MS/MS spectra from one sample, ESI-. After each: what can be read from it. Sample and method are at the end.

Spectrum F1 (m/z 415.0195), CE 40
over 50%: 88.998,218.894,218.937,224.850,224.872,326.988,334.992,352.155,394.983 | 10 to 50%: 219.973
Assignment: Likely inorganic or metal-containing ion. Confidence 0.65. The spectrum may be mixed. Observed at 7.5 min.

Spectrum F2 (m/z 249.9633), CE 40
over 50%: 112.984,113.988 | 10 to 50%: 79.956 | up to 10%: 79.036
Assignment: Likely inorganic or metal-containing ion. A better scan would help confirm this. Confidence 0.78. Observed at 7.6 min.

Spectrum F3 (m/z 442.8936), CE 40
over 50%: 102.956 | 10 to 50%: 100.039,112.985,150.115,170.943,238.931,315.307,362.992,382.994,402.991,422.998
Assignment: Likely inorganic or metal-containing ion. Confidence 0.80. The spectrum may be mixed. Observed at 7.6 min.

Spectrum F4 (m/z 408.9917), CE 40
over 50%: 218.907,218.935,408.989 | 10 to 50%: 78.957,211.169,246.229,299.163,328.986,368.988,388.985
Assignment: Likely inorganic or metal-containing ion. Confidence 0.65. The spectrum may be mixed. Observed at 7.5 min.

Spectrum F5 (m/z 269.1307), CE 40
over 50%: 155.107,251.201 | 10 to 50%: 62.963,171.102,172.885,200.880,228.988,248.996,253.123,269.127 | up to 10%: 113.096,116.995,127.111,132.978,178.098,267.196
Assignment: Best ion formula, uncertain: C14H22O3P-. A better scan would help confirm this. The spectrum may be mixed. Observed at 7.6 min.

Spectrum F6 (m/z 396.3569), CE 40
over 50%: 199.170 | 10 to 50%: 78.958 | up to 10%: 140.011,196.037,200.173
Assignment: Ranked ion formulas (unconfirmed): C23H46N3O2- (score 0.13, explains 47%). The spectrum may be mixed. Observed at 7.6 min.

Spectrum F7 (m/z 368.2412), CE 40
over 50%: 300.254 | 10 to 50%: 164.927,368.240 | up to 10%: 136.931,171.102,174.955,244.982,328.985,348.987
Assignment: Best ion formula, uncertain: C18H35NNaO5-. This ion alone may not settle the call. Confidence 0.59. Observed at 7.7 min.
Peak assignments: 368.240 precursor; 300.254 C17H34NO3- (CHNaO2 lost); 171.102 C9H15O3- (C9H20NNaO2 lost)

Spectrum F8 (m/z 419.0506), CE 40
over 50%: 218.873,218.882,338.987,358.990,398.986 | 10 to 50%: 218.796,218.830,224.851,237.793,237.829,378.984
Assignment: Likely inorganic or metal-containing ion. Confidence 0.65. The spectrum may be mixed. Observed at 7.6 min.

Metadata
Species: Edwardsiella tarda
MS platform: Agilent 6470A
Medium: M9 minimal medium
Strain: ATCC 15947
Treatment: exogenous L-arginine
Time: 5 h
Material: Bacterial cells
This injection: sample source: Wild-type
Project: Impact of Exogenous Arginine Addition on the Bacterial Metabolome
